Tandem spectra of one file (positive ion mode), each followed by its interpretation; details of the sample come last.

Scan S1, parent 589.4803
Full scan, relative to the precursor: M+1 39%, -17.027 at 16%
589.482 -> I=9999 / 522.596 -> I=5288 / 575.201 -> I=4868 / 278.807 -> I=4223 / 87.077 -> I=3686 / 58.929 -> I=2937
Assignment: Composition C35H66NaO5+; not identified further. This ion alone may not settle the call. Much of the strong signal is not assigned to this ion. It comes off at 2224 s. CE 30.

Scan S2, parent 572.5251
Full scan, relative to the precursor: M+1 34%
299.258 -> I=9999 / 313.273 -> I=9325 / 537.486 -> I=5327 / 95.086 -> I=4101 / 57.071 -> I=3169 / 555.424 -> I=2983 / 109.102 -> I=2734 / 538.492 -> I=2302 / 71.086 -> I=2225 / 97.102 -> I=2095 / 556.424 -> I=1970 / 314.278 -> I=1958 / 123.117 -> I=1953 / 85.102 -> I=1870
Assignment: Main product ions: 299.258 C18H35O3+, 95.086 C7H11+. Tentative composition C34H70NO5+. It comes off at 2227 s. CE 30.

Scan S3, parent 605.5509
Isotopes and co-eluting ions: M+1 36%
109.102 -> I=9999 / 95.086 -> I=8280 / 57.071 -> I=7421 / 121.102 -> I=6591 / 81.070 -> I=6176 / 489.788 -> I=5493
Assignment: Fragment formulas: 109.102 C8H13+, 95.086 C7H11+. Tentative composition C39H73O4+. Confidence 0.72. It comes off at 2235 s. CE 30.

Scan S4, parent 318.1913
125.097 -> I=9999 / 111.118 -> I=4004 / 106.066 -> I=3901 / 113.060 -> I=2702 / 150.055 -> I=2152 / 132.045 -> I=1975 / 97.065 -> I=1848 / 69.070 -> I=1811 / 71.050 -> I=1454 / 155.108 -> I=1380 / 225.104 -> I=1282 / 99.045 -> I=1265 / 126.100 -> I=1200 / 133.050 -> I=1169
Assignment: Peaks explained: 150.055 C8H8NO2+, 125.097 C8H13O+, 113.060 C6H9O2+, 111.118 C8H15+, 97.065 C6H9O+, 69.070 C5H9+. Tentative composition C15H28NO6+. Confidence 0.78. The spectrum may be mixed. It comes off at 2239 s. CE 30.

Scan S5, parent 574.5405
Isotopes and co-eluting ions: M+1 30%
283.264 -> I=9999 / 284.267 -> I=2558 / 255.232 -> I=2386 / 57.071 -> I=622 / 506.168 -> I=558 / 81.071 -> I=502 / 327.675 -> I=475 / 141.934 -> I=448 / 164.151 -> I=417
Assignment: Peaks explained: 283.264 C18H35O2+, 255.232 C16H31O2+, 57.071 C4H9+. C34H72NO5+; most likely C34H68O5 as [M+NH4]+. No structure assigned. Confidence 0.73. It comes off at 2239 s. CE 30.
Ranked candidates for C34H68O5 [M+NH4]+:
  2-[2-(2-tetradecoxyethoxy)ethoxy]ethyl tetradecanoate, CCCCCCCCCCCCCCOCCOCCOCCOC(=O)CCCCCCCCCCCCC, p=22%
  2-[2-(2-dodecoxyethoxy)ethoxy]ethyl hexadecanoate, CCCCCCCCCCCCCCCC(=O)OCCOCCOCCOCCCCCCCCCCCC, p=13%
  CCCCCCCCCCCCCCCCCCCCCCCCCCCC(=O)OCCOCCOCCO (in silico), p=9%
  something else, p=56%

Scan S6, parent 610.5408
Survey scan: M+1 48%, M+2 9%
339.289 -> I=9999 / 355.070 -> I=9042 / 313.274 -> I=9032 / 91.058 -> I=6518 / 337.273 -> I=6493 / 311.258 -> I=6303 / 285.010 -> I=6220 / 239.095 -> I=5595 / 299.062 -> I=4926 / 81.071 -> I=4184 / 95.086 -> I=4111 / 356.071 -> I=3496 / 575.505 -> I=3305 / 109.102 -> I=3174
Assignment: Precursor loses H2O + NH3 to 575.505. Fragment formulas: 313.274 C19H37O3+, 311.258 C19H35O3+. Composition C37H72NO5+; not identified further. It comes off at 2241 s. CE 30.

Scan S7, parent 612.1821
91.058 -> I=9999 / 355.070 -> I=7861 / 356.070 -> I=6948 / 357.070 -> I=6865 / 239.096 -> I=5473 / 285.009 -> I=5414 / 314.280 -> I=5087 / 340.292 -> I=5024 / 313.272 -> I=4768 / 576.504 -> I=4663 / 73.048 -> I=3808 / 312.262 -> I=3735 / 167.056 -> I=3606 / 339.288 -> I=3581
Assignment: No annotation. The spectrum may be mixed. It comes off at 2241 s. CE 30.

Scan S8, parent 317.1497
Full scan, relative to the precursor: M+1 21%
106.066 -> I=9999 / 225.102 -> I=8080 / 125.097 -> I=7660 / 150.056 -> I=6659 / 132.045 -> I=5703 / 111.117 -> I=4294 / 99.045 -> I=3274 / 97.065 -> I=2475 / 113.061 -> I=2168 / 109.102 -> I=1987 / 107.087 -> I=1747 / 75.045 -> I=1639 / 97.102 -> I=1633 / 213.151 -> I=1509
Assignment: Unassigned. It comes off at 2246 s. CE 30.

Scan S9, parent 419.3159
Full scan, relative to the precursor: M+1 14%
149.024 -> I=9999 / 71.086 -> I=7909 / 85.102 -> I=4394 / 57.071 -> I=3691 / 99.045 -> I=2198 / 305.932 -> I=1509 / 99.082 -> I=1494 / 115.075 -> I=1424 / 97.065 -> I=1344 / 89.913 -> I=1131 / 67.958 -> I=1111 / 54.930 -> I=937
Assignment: Assigned ions: 149.024 C8H5O3+, 85.102 C6H13+, 71.086 C5H11+. C26H43O4+; most likely C26H42O4 as [M+H]+. No structure assigned. Class: Benzene and substituted derivatives. Confidence 0.94. It comes off at 2248 s. CE 30.
Ranked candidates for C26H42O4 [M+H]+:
  Diisononyl phthalate, CC(C)CCCCCCOC(=O)c1ccccc1C(=O)OCCCCCCC(C)C, p=30%
  Bis(3,5,5-trimethylhexyl) phthalate, CC(CCOC(=O)c1ccccc1C(=O)OCCC(C)CC(C)(C)C)CC(C)(C)C, p=5%
  bis(2,4-dimethylheptyl) benzene-1,2-dicarboxylate, CCCC(C)CC(C)COC(=O)c1ccccc1C(=O)OCC(C)CC(C)CCC, p=3%
  something else, p=62%

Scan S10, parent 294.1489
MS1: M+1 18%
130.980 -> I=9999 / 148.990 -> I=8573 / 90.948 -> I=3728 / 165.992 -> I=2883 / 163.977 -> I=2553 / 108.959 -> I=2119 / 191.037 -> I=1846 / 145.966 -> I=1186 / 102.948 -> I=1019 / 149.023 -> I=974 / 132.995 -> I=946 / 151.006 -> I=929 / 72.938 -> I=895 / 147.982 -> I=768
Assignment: Likely iron adduct ion: FeC12H30O4+. Confidence 0.83. It comes off at 2251 s. CE 30.

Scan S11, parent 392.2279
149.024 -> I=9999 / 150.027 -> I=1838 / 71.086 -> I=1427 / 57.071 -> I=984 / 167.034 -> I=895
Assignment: Tentative composition C18H34NO8+. The call may need more than this one scan. Confidence 0.67. The spectrum may be mixed. It comes off at 2257 s. CE 30.

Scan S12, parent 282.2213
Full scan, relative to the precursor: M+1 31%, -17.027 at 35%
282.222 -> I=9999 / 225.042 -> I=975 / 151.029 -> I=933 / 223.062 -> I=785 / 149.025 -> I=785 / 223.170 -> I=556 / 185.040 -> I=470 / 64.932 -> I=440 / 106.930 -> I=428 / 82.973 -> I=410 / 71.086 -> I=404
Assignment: Reads as siloxane background ion. A better scan would help confirm this. Confidence 0.93. It comes off at 2257 s. CE 30.

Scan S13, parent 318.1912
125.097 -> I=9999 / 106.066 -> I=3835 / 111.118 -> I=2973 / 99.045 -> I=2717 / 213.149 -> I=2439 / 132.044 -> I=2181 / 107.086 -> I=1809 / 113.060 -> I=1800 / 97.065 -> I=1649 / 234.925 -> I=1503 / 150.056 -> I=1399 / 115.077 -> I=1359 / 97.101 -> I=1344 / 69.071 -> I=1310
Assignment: Main product ions: 125.097 C8H13O+, 111.118 C8H15+. Tentative composition C15H28NO6+. Confidence 0.78. The spectrum may be mixed. It comes off at 2270 s. CE 30.

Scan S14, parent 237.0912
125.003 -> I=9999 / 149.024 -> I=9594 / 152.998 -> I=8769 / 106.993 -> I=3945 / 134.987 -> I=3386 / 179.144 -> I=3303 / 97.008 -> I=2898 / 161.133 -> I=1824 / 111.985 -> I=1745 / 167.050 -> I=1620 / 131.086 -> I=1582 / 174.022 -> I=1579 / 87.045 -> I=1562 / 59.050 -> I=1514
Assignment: Unknown. The spectrum may be mixed. It comes off at 2271 s. CE 30.

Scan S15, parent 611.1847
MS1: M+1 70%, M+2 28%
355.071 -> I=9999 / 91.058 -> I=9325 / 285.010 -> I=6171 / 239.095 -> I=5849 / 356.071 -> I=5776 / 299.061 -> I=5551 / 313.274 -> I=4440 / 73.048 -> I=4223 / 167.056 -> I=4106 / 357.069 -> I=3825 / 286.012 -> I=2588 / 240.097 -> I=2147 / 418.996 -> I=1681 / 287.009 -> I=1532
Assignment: Reads as siloxane background ion. Confidence 0.95. It comes off at 2274 s. CE 30.

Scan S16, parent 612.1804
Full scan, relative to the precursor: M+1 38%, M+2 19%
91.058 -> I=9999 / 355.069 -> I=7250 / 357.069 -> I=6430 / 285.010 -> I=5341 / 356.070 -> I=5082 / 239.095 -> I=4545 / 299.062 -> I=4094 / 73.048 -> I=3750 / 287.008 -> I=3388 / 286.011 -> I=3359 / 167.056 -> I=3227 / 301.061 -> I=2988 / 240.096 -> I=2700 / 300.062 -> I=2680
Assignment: No annotation. It comes off at 2276 s. CE 30.

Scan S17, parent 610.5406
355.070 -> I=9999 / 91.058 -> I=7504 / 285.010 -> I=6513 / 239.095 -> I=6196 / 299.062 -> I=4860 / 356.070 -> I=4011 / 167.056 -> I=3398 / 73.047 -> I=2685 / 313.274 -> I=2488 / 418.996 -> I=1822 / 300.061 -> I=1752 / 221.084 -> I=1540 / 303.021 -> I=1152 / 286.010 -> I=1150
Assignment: Reads as siloxane background ion. Confidence 0.95. The spectrum may be mixed. It comes off at 2276 s. CE 30.

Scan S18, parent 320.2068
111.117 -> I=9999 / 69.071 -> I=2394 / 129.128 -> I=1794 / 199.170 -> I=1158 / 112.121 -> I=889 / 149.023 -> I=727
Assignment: Fragment formulas: 199.170 C12H23O2+, 129.128 C8H17O+, 111.117 C8H15+, 69.071 C5H9+. C15H30NO6+; most likely C15H26O6 as [M+NH4]+. No structure assigned. Confidence 0.78. The spectrum may be mixed. It comes off at 2282 s. CE 30.

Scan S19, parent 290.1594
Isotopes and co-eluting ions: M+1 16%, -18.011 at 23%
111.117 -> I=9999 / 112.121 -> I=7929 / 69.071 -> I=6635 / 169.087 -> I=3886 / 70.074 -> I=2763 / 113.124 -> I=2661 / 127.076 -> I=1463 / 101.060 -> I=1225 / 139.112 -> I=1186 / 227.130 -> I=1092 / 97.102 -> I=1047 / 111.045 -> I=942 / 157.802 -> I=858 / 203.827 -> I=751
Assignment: Assigned ions: 169.087 C9H13O3+, 111.117 C8H15+, 69.071 C5H9+. Tentative composition C13H24NO6+. Confidence 0.64. It comes off at 2285 s. CE 30.

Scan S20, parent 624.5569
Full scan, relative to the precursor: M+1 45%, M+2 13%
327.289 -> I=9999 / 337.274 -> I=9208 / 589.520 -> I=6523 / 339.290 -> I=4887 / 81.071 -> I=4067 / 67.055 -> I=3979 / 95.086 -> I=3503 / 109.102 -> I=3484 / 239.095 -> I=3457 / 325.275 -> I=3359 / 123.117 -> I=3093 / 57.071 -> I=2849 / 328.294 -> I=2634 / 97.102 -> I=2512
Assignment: Precursor loses H2O + NH3 to 589.520. Composition C38H74NO5+; not identified further. Class: Glycerolipids. Confidence 1.00. It comes off at 2295 s. CE 30.

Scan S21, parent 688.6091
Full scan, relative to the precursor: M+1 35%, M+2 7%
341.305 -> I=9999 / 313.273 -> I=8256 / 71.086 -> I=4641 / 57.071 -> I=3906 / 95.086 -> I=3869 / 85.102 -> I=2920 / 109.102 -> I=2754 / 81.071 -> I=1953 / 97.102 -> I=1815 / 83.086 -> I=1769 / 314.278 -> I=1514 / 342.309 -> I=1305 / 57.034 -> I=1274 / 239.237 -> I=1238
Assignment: Peaks explained: 71.086 C5H11+, 57.071 C4H9+. C40H82NO7+; most likely C40H78O7 as [M+NH4]+. No structure assigned. Class: Glycerolipids. Confidence 0.97. It comes off at 2298 s. CE 30.
Ranked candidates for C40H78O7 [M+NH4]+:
  CCCCCCCCCCCCCCCCCC(=O)OCC(O)COCC(O)COC(=O)CCCCCCCCCCCCCCC (in silico), p=8%
  CCCCCCCCCCCCCCCCCC(=O)OCC(CO)OC(CO)COC(=O)CCCCCCCCCCCCCCC, p=6%
  CC(C)CCCCCCCCCCCCCCC(=O)OCC(O)COCC(O)COC(=O)CCCCCCCCCCCCC(C)C (in silico), p=5%
  something else, p=81%

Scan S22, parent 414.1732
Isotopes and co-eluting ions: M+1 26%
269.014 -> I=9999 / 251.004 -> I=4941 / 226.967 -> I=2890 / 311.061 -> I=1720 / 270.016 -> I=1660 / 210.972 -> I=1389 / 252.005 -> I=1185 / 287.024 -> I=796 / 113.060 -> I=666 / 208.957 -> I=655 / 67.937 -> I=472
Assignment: Likely iron adduct ion: FeC16H38O6S+. Confidence 0.77. It comes off at 2298 s. CE 30.

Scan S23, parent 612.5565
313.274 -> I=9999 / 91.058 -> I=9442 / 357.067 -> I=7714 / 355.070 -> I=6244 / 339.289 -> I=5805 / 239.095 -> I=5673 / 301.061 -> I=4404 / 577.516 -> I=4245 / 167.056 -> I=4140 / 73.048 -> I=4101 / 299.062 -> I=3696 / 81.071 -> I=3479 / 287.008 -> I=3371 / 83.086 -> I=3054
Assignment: Peaks explained: 313.274 C19H37O3+, 83.086 C6H11+, 81.071 C6H9+. C37H74NO5+; most likely C37H70O5 as [M+NH4]+. No structure assigned. Much of the strong signal is not assigned to this ion. The spectrum may be mixed. It comes off at 2298 s. CE 30.

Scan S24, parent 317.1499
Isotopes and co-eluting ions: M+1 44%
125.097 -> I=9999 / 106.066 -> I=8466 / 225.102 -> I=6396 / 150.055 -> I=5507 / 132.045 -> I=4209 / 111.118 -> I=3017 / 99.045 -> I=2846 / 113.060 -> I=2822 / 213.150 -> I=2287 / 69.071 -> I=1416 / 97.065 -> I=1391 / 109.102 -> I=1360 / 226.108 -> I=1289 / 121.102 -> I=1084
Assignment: No annotation. It comes off at 2300 s. CE 30.

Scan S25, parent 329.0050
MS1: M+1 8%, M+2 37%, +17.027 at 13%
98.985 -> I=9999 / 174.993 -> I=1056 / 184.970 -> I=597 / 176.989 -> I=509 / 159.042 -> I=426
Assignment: Ranked ion formulas (unconfirmed): C7H11ClN4O7P+ 0.13; C6H11N4O8P2+ 0.11. It comes off at 2301 s. CE 30.

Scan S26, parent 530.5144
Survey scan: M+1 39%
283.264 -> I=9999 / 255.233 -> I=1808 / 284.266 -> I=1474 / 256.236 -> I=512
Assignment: Assigned ions: 283.264 C18H35O2+, 255.233 C16H31O2+. Tentative composition C32H68NO4+. It comes off at 2301 s. CE 30.

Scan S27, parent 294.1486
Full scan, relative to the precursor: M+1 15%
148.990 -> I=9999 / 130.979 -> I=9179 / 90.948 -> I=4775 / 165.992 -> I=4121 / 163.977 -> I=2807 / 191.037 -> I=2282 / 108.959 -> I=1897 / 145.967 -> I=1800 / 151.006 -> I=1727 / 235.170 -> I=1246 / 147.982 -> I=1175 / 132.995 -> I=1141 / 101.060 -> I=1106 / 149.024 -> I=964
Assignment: Likely iron adduct ion: FeC12H30O4+. Confidence 0.83. It comes off at 2303 s. CE 30.

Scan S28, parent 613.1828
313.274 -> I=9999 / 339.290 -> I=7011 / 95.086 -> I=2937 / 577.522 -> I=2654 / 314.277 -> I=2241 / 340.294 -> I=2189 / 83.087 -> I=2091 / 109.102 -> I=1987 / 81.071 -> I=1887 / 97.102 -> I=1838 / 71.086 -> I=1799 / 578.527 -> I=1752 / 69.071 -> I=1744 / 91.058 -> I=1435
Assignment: Not annotated. The spectrum may be mixed. It comes off at 2303 s. CE 30.

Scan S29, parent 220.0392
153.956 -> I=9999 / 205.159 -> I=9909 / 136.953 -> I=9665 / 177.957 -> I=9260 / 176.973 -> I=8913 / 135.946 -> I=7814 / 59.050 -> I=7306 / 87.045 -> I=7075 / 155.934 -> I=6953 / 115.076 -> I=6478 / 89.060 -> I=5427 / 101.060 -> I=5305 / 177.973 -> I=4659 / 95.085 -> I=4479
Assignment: Likely iron adduct ion: FeC7H16O4+. Confidence 0.72. It comes off at 2309 s. CE 30.

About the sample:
Organism listed for the study: Reticulitermes speratus
MS platform: Q Exactive
Sample metadata: tissue: Queen food; isolate: QF_MT552; organism: Reticulitermes speratus
